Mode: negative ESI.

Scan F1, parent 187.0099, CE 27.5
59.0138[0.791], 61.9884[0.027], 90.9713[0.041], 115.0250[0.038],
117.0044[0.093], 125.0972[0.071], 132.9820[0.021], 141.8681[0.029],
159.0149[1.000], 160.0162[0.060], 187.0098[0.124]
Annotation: Precursor loses CO to 159.0149. Formula: undetermined. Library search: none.

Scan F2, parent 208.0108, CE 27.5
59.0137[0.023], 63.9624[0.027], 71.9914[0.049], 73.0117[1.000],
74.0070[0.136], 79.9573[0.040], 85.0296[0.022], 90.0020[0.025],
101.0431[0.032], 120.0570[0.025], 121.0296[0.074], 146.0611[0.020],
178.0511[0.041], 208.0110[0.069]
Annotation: Candidate ion formulas, none certain: C6H10NO3S2- (73% of fragment height). If right, neutral C6H11NO3S2, [M-H]-. Assuming C6H10NO3S2-: fragment formulas: 74.0070 C2H4NS-, 73.0117 C3H5S-, 71.9914 C2H2NS-. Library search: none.

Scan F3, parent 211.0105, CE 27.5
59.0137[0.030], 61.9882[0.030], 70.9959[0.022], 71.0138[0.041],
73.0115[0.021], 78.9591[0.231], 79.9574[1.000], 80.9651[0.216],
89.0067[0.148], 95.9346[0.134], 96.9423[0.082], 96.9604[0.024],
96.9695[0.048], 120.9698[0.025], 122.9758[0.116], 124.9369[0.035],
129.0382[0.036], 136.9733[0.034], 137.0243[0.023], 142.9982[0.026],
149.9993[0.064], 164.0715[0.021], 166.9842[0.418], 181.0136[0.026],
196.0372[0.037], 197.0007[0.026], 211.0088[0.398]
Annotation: C6H11O4S2-; most likely C6H12O4S2 as [M-H]-. No structure assigned. Confidence 0.87.
Peak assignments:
m/z 71.0138 C3H3O2- loss of C3H8O2S2
m/z 80.9651 HO3S- loss of C6H10OS
m/z 89.0067 C3H5OS- loss of C3H6O3S
m/z 96.9423 HO2S2- loss of C6H10O2
m/z 122.9758 C2H3O4S- loss of C4H8S
m/z 166.9842 C4H7O3S2- loss of C2H4O
m/z 211.0088 precursor

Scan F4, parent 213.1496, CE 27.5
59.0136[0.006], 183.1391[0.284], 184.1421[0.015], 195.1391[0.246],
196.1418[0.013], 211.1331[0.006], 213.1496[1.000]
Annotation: C12H21O3-; most likely C12H22O3 as [M-H]-. No structure assigned. Confidence 1.00.
Peak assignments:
m/z 183.1391 C11H19O2- loss of CH2O
m/z 195.1391 C12H19O2- loss of H2O
m/z 213.1496 precursor

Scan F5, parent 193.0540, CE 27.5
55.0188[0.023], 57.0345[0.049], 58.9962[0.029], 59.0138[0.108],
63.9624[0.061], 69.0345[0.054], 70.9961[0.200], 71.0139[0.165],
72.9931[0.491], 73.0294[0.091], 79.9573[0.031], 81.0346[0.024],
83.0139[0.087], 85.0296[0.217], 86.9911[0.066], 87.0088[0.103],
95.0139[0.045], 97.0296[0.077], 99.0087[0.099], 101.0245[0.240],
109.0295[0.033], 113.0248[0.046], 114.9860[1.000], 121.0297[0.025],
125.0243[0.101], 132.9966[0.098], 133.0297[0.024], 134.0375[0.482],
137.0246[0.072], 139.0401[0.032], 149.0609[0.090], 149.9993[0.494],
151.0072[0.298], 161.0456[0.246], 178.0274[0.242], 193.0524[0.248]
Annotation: Precursor loses C3H6 to 151.0072. Candidate ion formulas, none certain: C7H13O4S- (78% of fragment height). If right, neutral C7H14O4S, [M-H]-. Assuming C7H13O4S-: fragment formulas: 151.0072 C4H7O4S-, 132.9966 C4H5O3S-, 125.0243 C6H5O3-, 114.9860 C4H3O2S-, 113.0248 C5H5O3-, 101.0245 C4H5O3-, 99.0087 C4H3O3-, 97.0296 C5H5O2-, 95.0139 C5H3O2-, 87.0088 C3H3O3-, 86.9911 C3H3OS-, 85.0296 C4H5O2-, 83.0139 C4H3O2-, 73.0294 C3H5O2-, 72.9931 C2HO3-, 71.0139 C3H3O2-, 70.9961 C3H3S-, 69.0345 C4H5O-, 59.0138 C2H3O2-, 57.0345 C3H5O-. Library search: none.

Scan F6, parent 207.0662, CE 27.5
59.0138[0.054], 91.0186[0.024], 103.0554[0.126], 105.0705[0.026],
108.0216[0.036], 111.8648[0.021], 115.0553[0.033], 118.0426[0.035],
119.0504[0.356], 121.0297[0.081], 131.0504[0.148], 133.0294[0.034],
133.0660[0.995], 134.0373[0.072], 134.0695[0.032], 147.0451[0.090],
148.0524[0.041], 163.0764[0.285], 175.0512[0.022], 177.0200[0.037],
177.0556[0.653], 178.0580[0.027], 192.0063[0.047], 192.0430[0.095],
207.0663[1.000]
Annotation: Likely 3,4-Dimethoxycinnamic acid, COc1ccc(C=CC(=O)O)cc1OC (C11H12O4, [M-H]-). Confidence 0.83.
Ranked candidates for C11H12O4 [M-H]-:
3,4-Dimethoxycinnamic acid, COc1ccc(C=CC(=O)O)cc1OC, p=0.83
not listed, p=0.17
Peak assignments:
m/z 59.0138 C2H3O2- acetate or sugar cross-ring ion
m/z 103.0554 C8H7- loss of C3H4O4
m/z 119.0504 C8H7O- loss of C3H4O3
m/z 121.0297 C7H5O2- loss of C4H6O2
m/z 131.0504 C9H7O- loss of C2H4O3
m/z 133.0660 C9H9O- loss of C2H2O3
m/z 147.0451 C9H7O2- loss of C2H4O2
m/z 163.0764 C10H11O2- loss of CO2
m/z 177.0556 C10H9O3- loss of CH2O
m/z 207.0663 precursor

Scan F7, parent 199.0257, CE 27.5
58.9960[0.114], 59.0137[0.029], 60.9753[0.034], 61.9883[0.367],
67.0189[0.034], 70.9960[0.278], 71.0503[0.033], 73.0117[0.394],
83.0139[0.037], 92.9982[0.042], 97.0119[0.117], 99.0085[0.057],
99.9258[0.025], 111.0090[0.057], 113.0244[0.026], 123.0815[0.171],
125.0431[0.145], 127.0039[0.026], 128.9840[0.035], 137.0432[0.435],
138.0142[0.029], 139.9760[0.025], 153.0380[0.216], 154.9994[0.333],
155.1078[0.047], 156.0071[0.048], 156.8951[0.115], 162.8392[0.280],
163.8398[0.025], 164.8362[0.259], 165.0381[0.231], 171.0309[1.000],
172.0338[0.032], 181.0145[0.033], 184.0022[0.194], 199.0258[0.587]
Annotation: Ion formula probably C9H11OS2-. Confidence 0.61.
Peak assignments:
m/z 58.9960 C2H3S- loss of C7H8OS
m/z 70.9960 C3H3S- loss of C6H8OS
m/z 73.0117 C3H5S- loss of C6H6OS
m/z 97.0119 C5H5S- loss of C4H6OS
m/z 123.0815 C8H11O- loss of CS2
m/z 125.0431 C7H9S- loss of C2H2OS
m/z 137.0432 C8H9S- loss of CH2OS
m/z 153.0380 C8H9OS- loss of CH2S
m/z 154.9994 C7H7S2- loss of C2H4O
m/z 165.0381 C9H9OS- loss of H2S
m/z 171.0309 C8H11S2- loss of CO
m/z 184.0022 C8H8OS2-•
m/z 199.0258 precursor

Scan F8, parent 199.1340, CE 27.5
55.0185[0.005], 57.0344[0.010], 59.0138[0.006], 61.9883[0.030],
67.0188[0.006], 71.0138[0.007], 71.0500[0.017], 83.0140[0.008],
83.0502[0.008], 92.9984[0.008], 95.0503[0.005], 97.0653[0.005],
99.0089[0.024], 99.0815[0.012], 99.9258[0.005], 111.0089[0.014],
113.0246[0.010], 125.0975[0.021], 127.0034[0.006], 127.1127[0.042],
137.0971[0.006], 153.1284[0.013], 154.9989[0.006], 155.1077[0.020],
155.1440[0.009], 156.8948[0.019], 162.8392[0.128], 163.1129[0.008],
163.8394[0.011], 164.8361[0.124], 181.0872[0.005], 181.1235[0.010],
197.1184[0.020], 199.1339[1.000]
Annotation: Ion formula probably C11H19O3-.

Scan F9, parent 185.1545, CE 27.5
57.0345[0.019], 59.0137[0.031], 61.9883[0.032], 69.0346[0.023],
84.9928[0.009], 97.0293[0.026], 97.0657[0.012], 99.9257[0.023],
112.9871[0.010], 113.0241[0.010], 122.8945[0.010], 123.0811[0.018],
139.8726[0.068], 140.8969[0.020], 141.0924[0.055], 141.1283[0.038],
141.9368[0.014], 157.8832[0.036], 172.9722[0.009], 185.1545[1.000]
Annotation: Ion formula probably C11H21O2-.

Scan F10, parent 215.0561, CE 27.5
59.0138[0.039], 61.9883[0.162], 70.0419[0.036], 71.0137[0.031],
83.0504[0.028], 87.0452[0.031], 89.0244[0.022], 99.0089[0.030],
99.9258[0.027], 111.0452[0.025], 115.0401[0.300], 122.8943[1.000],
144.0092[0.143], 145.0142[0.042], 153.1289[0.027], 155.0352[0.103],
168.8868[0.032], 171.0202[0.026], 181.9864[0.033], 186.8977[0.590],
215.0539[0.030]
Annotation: Ion formula probably C9H11O6-. Much of the strong signal is not assigned to this ion.

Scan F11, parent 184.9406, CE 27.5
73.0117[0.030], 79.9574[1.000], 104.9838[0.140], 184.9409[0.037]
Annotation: C3H5O3S3-; most likely C3H6O3S3 as [M-H]-. No structure assigned. Confidence 0.88.
Peak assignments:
m/z 104.9838 C3H5S2- loss of SO3
m/z 184.9409 precursor

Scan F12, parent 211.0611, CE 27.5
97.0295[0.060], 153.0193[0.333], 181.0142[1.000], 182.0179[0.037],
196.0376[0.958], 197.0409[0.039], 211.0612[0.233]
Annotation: [M-H]- of C10H12O5; best candidate, uncertain: Methyl syringate, COC(=O)c1cc(OC)c(O)c(OC)c1. Confidence 0.52.
Ranked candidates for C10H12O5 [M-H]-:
Methyl syringate, COC(=O)c1cc(OC)c(O)c(OC)c1, p=0.52
1-(2,4-dihydroxy-3,6-dimethoxyphenyl)ethanone, COc1cc(O)c(OC)c(O)c1C(C)=O, p=0.06
1-(2,5-dihydroxy-3,4-dimethoxyphenyl)ethanone, COc1c(O)cc(C(C)=O)c(O)c1OC, p=0.04
not listed, p=0.38
Peak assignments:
m/z 97.0295 C5H5O2- loss of C5H6O3
m/z 153.0193 C7H5O4- loss of C3H6O
m/z 181.0142 C8H5O5- loss of C2H6
m/z 196.0376 C9H8O5-•
m/z 211.0612 precursor

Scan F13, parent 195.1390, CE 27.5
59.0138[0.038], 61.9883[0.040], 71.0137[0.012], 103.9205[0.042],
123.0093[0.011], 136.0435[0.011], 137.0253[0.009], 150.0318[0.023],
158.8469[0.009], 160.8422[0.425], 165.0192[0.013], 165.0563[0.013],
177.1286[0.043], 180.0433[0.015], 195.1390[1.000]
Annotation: C12H19O2-; most likely C12H20O2 as [M-H]-. No structure assigned.

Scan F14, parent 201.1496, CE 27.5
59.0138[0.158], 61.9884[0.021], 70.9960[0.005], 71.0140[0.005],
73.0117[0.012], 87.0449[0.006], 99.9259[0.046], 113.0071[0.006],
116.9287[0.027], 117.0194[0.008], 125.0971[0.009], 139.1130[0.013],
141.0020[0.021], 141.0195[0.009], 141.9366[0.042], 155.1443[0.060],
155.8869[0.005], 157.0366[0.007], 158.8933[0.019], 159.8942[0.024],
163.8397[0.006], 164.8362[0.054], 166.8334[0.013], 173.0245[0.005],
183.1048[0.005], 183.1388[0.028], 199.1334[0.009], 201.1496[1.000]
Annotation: Composition C11H21O3-; not identified further.

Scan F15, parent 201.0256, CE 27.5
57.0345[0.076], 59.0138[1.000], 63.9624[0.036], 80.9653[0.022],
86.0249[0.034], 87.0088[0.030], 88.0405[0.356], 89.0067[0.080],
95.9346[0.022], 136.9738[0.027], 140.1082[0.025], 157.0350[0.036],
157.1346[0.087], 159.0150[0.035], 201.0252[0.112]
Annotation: Formula: undetermined. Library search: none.

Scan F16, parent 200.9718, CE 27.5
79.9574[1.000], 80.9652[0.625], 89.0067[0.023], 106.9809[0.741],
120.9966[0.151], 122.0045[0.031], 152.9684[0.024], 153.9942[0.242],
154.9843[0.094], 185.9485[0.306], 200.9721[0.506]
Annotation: C4H9O3S3-; most likely C4H10O3S3 as [M-H]-. No structure assigned. Confidence 0.79.
Ranked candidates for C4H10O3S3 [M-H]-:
1-(methyldisulfanyl)propane-1-sulfonic acid, CCC(SSC)S(=O)(=O)O, p=0.17
3-(methyldisulfanyl)propane-1-sulfonic acid, CSSCCCS(=O)(=O)O, p=0.07
2-(ethyldisulfanyl)ethanesulfonic acid, CCSSCCS(=O)(=O)O, p=0.04
not listed, p=0.72
Peak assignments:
m/z 80.9652 HO3S- loss of C4H8S2
m/z 106.9809 C2H3O3S- loss of C2H6S2
m/z 120.9966 C3H5O3S- loss of CH4S2
m/z 154.9843 C3H7O3S2- loss of CH2S
m/z 200.9721 precursor

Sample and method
Organism listed for the study: Allium macrostemon
Instrument: Q Exactive
Study: Reference metabolome of Allium macrostemon, several tissues, redundant spectra removed
